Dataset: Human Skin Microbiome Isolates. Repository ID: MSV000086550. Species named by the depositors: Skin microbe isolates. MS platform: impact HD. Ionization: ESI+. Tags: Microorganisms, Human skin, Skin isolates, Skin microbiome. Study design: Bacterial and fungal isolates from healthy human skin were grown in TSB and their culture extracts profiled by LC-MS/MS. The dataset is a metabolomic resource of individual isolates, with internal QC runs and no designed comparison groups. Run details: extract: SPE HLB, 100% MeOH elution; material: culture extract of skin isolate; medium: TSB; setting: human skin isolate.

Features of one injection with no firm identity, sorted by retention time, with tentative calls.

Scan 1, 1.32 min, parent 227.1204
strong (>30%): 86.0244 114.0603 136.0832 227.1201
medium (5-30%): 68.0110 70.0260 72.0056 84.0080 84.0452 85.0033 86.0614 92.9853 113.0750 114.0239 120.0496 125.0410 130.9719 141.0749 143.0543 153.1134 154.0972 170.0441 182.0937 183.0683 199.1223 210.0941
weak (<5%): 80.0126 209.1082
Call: By mass alone: 153.1134 C7H13N4+. Formula: undetermined. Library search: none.

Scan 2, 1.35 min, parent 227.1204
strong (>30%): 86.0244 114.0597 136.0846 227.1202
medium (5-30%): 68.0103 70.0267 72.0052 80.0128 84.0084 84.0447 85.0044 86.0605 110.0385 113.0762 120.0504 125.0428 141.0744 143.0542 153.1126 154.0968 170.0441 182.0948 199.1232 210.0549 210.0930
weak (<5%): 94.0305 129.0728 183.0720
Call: By mass alone: 86.0605 C4H8NO+, 84.0447 C4H6NO+, 80.0128 C4H2NO+. Formula: undetermined. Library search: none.

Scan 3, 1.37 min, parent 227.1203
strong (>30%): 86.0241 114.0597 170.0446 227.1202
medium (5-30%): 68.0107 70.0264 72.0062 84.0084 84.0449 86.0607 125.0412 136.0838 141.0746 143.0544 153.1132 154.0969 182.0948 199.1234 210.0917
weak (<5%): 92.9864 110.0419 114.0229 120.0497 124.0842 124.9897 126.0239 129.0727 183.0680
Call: By mass alone: 153.1132 C7H13N4+, 84.0449 C4H6NO+. Formula: undetermined. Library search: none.

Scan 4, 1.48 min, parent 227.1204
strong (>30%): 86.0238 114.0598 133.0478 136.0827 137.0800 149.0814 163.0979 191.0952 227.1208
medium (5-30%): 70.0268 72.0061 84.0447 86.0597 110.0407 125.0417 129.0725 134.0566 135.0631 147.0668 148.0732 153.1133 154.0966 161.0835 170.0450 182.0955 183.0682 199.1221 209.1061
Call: By mass alone: 153.1133 C7H13N4+, 86.0597 C4H8NO+, 84.0447 C4H6NO+. Often a marker: 84.0447 (glutamate or glutamine fragment); isomers are possible. Formula: undetermined. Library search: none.

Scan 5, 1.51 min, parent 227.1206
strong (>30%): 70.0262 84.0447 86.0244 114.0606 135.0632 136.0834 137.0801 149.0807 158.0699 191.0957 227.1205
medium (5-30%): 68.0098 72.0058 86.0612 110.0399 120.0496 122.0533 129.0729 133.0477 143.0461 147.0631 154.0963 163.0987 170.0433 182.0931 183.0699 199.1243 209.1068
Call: Precursor loses CO to 199.1243. By mass alone: 84.0447 C4H6NO+. Often a marker: 84.0447 (glutamate or glutamine fragment); isomers are possible. Formula: undetermined. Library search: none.

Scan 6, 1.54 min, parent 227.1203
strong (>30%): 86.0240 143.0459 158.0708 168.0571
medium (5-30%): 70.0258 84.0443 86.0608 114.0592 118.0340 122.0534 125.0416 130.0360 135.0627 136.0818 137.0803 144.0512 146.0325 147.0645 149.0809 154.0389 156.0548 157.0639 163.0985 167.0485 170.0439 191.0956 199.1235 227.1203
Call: By mass alone: 84.0443 C4H6NO+. Formula: undetermined. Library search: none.

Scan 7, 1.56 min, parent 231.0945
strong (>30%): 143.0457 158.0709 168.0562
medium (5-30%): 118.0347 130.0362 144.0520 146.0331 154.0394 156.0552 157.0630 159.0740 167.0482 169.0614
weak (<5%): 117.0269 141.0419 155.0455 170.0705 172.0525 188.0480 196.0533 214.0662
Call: Formula: undetermined. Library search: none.

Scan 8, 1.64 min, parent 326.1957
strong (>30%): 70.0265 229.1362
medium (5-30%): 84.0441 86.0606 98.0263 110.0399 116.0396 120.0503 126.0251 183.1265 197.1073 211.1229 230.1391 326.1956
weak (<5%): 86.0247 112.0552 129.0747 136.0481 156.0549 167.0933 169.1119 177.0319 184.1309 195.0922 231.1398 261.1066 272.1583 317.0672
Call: By mass alone: 86.0606 C4H8NO+, 84.0441 C4H6NO+. Formula: undetermined. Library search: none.

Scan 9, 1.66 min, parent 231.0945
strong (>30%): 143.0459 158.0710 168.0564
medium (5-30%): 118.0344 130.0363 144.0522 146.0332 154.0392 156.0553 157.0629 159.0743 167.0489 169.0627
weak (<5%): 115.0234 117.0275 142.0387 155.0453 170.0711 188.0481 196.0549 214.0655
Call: Formula: undetermined. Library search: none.

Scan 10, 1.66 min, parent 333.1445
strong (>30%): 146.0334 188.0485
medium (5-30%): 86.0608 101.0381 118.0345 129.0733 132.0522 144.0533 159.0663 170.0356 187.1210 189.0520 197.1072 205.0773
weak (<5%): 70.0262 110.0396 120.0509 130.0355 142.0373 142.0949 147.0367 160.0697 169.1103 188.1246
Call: By mass alone: 159.0663 C8H7N4+, 101.0381 C8H5+. Formula: undetermined. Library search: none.

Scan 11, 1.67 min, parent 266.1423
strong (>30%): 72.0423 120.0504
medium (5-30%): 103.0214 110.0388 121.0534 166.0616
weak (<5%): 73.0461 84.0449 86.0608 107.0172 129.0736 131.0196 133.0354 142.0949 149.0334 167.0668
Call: Likely magnesium adduct ion: MgC13H24NOS+. Confidence 0.54.

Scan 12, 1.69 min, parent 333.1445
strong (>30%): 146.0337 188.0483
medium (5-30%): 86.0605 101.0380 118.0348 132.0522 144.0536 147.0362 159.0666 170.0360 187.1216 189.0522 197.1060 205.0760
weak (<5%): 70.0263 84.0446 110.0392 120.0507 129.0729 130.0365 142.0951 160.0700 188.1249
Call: By mass alone: 159.0666 C8H7N4+, 86.0605 C4H8NO+. Formula: undetermined. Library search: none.

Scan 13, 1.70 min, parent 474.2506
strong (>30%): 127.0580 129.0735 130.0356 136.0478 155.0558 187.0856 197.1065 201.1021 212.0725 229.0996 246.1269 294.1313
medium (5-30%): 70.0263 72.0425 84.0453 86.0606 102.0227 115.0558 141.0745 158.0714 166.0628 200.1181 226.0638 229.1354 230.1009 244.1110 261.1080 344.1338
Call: By mass alone: 158.0714 C9H8N3+. Formula: undetermined. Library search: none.

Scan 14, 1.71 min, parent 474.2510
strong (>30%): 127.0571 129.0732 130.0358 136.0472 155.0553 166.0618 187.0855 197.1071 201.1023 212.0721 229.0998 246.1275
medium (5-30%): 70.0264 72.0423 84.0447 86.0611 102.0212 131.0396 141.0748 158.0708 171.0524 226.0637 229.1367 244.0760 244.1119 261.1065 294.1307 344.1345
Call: By mass alone: 158.0708 C9H8N3+, 84.0447 C4H6NO+. Often a marker: 84.0447 (glutamate or glutamine fragment); isomers are possible. Formula: undetermined. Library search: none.

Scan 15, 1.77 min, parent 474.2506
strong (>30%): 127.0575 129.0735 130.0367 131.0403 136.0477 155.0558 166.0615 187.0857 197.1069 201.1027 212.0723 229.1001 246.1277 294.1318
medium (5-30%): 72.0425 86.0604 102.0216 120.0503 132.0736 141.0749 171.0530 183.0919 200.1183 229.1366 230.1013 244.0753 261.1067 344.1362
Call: By mass alone: 86.0604 C4H8NO+. Formula: undetermined. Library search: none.

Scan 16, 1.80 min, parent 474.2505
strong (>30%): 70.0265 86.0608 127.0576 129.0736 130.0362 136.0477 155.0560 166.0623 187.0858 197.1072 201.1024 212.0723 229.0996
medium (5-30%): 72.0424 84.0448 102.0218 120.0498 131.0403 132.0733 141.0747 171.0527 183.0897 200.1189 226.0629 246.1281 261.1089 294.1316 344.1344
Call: By mass alone: 84.0448 C4H6NO+. Often a marker: 84.0448 (glutamate or glutamine fragment); isomers are possible. Formula: undetermined. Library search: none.

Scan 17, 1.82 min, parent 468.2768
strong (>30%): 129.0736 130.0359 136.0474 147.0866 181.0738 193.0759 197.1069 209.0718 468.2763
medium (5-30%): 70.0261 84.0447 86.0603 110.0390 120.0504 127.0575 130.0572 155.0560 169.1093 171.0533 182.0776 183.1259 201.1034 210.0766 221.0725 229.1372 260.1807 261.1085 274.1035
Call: By mass alone: 86.0603 C4H8NO+, 84.0447 C4H6NO+. Often a marker: 84.0447 (glutamate or glutamine fragment); isomers are possible. Formula: undetermined. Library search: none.

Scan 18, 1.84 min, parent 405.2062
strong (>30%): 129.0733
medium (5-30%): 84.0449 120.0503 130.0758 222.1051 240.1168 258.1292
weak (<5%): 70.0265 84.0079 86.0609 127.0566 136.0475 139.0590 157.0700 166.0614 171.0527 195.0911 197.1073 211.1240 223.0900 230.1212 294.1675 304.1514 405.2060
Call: Likely magnesium adduct ion: MgC14H34N2O8Na+. Confidence 0.58.

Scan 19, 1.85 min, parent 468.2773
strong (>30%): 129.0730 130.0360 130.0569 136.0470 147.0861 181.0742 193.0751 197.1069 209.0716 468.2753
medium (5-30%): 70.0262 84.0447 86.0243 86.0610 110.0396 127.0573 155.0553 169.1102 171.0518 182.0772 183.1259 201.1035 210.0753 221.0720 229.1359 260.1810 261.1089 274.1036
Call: By mass alone: 84.0447 C4H6NO+. Often a marker: 84.0447 (glutamate or glutamine fragment); isomers are possible. Formula: undetermined. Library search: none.
